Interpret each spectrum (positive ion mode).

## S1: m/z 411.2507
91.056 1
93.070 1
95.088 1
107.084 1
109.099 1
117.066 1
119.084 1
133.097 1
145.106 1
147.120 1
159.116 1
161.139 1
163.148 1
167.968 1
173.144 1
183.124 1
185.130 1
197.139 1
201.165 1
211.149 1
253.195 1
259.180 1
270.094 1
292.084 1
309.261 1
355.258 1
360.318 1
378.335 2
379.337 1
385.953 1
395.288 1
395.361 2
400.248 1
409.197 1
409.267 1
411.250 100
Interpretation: Best ion formula, uncertain: C24H36NaO4+. Eluted at 5.8 min.

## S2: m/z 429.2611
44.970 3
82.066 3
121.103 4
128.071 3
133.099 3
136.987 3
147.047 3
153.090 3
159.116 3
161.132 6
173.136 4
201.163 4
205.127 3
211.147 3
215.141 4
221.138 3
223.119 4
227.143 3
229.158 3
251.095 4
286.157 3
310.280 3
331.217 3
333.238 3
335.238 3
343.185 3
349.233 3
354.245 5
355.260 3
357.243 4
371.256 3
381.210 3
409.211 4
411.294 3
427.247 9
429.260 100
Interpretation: Best ion formula, uncertain: C24H38NaO5+. A better scan would help confirm this. Eluted at 4.9 min.

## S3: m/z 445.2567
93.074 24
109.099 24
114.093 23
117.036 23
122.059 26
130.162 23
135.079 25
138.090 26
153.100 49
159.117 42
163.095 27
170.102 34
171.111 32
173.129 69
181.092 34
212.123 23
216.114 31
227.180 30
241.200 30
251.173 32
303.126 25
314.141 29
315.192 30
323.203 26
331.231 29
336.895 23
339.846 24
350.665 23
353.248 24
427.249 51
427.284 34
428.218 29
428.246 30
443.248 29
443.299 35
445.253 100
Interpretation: Best ion formula, uncertain: C24H38NaO6+. A better scan would help confirm this. Eluted at 5.2 min.

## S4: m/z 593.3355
84.092 4
95.081 4
137.058 6
149.141 4 C5H17N4O+
246.037 4
268.091 4 C11H14N3O5+
271.091 4 C11H15N2O6+
282.227 5
284.152 5
285.160 7 C17H21N2O2+
299.138 6 C17H19N2O3+
301.107 7
325.153 6 C19H21N2O3+
327.191 4 C16H27N2O5+
335.200 6 C23H27O2+
343.165 67 C19H23N2O4+
344.171 100
345.175 21
346.153 5 C21H20N3O2+
346.182 6 C23H24NO2+
379.297 7
392.211 4
431.140 4
447.243 5 C31H31N2O+ loss of C2H14N2O5
466.234 10
466.292 5
466.755 4
467.235 11 C30H31N2O3+ loss of C3H14N2O3
468.251 23
469.249 16 C30H33N2O3+ loss of C3H12N2O3
470.255 14 C27H36NO6+ loss of C6H9N3
521.329 33
522.330 9 C31H44N3O4+ loss of C2HNO2
523.326 6 C30H43N4O4+ loss of C3H2O2
566.214 4
591.316 24
Interpretation: Ion C33H45N4O6+, likely [M+H]+ of C33H44N4O6; structure open. Likely class: Tetrapyrroles and derivatives. A better scan would help confirm this. Eluted at 4.8 min.
Candidates for C33H44N4O6 [M+H]+, with the chance of each: 10% CCC1=C(C)C(=O)NC1CC1=NC(=Cc2[nH]c(CC3NC(=O)C(CC)C3C)c(C)c2CCC(=O)O)C(CCC(=O)O)=C1C (in silico) | 3% CCC=C(C)C(Cc1[nH]c(C=C2N=C(CC3NC(=O)C(C)=C3CC)C(C)=C2CCC(=O)O)c(CCC(=O)O)c1C)NC=O | 87% none of these

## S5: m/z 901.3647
118.077 2
120.079 2 C6H11NNa+
130.050 2 C5H8NO3+
172.153 2
177.054 3 C10H9O3+
198.120 2 C7H17N3NaO2+
227.105 2
280.061 2
301.095 2
330.154 2
374.068 2
383.057 2
447.663 2
468.170 2
469.279 2
506.573 2
538.045 2 C25H13N3NaO10+
554.257 2
556.250 2
570.248 2
613.259 2
615.238 2
643.987 3
669.844 2
699.808 2
705.135 2
708.278 2
709.221 2
730.201 2 C38H33N3NaO11+ loss of C10H21NO
750.823 2
773.056 2
776.217 2
785.700 2
846.346 2 C47H53NNaO12+ loss of CHN3
899.352 4
901.363 100 precursor
Interpretation: Best ion formula, uncertain: C48H54N4NaO12+. Another ion of the same compound would help confirm this. Eluted at 4.5 min.

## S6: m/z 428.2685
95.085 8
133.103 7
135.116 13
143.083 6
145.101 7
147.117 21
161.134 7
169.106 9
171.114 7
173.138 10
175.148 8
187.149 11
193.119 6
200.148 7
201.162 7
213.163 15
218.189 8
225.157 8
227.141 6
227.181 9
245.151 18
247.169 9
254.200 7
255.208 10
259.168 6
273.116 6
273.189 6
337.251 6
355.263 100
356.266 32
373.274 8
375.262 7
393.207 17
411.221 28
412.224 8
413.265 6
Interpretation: Small ions: 173.138 C7H17N4O+, 147.117 C11H15+, 145.101 C11H13+, 95.085 C7H11+. Formula: undetermined. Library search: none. Eluted at 5.3 min.

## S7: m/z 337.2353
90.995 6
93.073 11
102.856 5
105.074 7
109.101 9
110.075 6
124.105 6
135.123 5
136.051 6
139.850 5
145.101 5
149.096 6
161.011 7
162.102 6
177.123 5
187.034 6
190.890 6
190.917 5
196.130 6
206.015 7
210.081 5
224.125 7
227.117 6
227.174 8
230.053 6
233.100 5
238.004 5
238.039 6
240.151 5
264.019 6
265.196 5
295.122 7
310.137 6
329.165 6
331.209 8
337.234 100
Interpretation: Best ion formula, uncertain: C20H33O4+. A better scan would help confirm this. Eluted at 5.6 min.

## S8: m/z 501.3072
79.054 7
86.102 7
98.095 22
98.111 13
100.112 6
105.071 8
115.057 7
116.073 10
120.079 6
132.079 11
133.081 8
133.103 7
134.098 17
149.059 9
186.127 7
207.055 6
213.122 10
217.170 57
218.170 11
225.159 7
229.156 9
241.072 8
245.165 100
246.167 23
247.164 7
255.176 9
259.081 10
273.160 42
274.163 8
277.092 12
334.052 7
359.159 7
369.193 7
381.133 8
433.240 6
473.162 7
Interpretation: Small ions: 100.112 C6H14N+, 98.095 C6H12N+, 79.054 C6H7+. Formula: undetermined. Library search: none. Eluted at 4.4 min.

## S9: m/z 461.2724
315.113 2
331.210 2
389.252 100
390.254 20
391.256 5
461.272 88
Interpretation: Ion C21H42NaO9+, likely [M+Na]+ of C21H42O9; structure open. Eluted at 4.6 min.
Candidates for C21H42O9 [M+Na]+, with the chance of each: 24% CC(O)COC(C)COC(C)COC(C)COC(C)COC(C)COCCC(=O)O | 11% CC(O)COC(C)COC(C)COC(C)COC(C)COC(C)COC(C)C(=O)O (in silico) | 65% none of these

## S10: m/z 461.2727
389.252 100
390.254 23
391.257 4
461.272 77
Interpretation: Ion C21H42NaO9+, likely [M+Na]+ of C21H42O9; structure open. Eluted at 4.6 min.
Candidates for C21H42O9 [M+Na]+, with the chance of each: 24% CC(O)COC(C)COC(C)COC(C)COC(C)COC(C)COCCC(=O)O | 11% CC(O)COC(C)COC(C)COC(C)COC(C)COC(C)COC(C)C(=O)O (in silico) | 65% none of these

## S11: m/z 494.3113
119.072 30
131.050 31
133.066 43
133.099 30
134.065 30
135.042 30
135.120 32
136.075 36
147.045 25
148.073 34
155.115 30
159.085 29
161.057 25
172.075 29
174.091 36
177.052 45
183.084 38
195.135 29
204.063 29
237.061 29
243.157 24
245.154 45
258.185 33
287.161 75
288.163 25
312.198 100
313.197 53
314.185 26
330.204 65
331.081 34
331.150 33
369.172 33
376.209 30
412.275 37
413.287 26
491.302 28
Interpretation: Best ion formula, uncertain: C27H44NO7+. A better scan would help confirm this. Eluted at 4.6 min.

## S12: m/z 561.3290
116.070 5 C5H10NO2+
120.078 5
128.992 3
131.054 3
132.081 6 C9H10N+
145.021 3
147.040 3
162.086 3
177.053 12 C10H9O3+
192.102 100 C11H14NO2+
193.107 17
197.131 3
229.156 5 C11H21N2O3+
243.035 3
258.045 3
272.208 3
275.177 3
276.177 3
305.185 39 C17H25N2O3+
306.188 10
315.121 4 C18H19O5+
319.245 3
322.883 3
333.182 10 C18H25N2O4+
334.177 6 C17H24N3O4+
340.107 3
443.198 3
446.258 3
447.252 3
459.175 4
468.178 4
468.678 4
525.321 3
542.185 3
559.325 6
561.333 14 precursor
Interpretation: Ion C29H45N4O7+, likely [M+H]+ of C29H44N4O7; structure open. Eluted at 4.5 min.

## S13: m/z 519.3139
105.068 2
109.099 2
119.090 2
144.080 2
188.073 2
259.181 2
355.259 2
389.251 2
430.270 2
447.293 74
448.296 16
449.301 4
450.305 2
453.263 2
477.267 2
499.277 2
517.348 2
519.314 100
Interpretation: Ion C24H48NaO10+, likely [M+Na]+ of C24H48O10; structure open. Likely class: Carboxylic acids and derivatives. Eluted at 5.1 min.
Candidates for C24H48O10 [M+Na]+, with the chance of each: 22% CC(O)COC(C)COC(C)COC(C)COC(C)COC(C)COC(C)COCCC(=O)O | 4% CC(O)COC(C)COC(C)COC(C)COC(C)COC(C)COC(C)COC(C)C(=O)O (in silico) | 3% CCCCCCCOCCOCCOCCOCCOCCOCCOCCOCCC(=O)O | 3% CC(CO)OCC(C)OCC(C)OCC(C)OCC(C)OCC(C)OCC(C)OCCC(=O)O (in silico) | 68% none of these

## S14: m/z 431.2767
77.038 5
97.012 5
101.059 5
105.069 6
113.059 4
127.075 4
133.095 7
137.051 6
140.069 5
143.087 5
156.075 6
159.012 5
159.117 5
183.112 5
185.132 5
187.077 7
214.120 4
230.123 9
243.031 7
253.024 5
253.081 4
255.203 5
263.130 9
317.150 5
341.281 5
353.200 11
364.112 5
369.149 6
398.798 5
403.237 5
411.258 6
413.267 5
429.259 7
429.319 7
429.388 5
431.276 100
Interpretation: Best ion formula, uncertain: C24H40NaO5+. A better scan would help confirm this. Eluted at 5.4 min.

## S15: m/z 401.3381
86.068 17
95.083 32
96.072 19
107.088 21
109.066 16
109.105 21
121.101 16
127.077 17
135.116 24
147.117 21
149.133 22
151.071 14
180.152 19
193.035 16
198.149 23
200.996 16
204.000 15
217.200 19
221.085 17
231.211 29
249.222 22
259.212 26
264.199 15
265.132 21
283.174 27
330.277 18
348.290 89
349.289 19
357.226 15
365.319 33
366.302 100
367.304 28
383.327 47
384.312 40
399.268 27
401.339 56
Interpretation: Best ion formula, uncertain: C22H45N2O4+. Eluted at 4.7 min.

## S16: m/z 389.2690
105.070 53 C8H9+
107.085 53 C8H11+
119.085 61 C9H11+
121.100 32 C9H13+
131.085 33 C10H11+
133.102 47 C10H13+
135.116 58 C10H15+
145.102 59
147.117 70 C11H15+
157.100 27 C12H13+
159.117 38 C12H15+
161.132 55 C12H17+
171.118 37 C13H15+
173.131 32 C13H17+
175.148 26 C13H19+
185.133 27 C14H17+
187.147 58 C14H19+
189.127 30 C13H17O+
199.147 31 C15H19+ loss of C9H18O4
201.167 24
207.138 31 C13H19O2+ loss of C11H18O2
211.148 29 C16H19+ loss of C8H18O4
213.163 61 C16H21+ loss of C8H16O4
225.165 24
227.177 35 C17H23+ loss of C7H14O4
232.173 29
233.150 24
247.168 30 C16H23O2+ loss of C8H14O2
259.169 24 C17H23O2+ loss of C7H14O2
261.188 33
353.244 31
355.263 100
356.267 42
371.210 38
371.253 24
373.274 33
Interpretation: Composition C24H37O4+; not identified further. Likely class: Steroids and steroid derivatives. Eluted at 4.7 min.

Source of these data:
Species: Mus musculus
Instrument: maXis
Study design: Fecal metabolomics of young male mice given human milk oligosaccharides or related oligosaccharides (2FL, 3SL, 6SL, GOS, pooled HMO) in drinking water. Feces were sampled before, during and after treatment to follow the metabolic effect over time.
Time: d1 before treatment
Treatment: 3SL in drinking water
Treatment stage: Pre-treatment
Method: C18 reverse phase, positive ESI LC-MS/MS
Material: feces
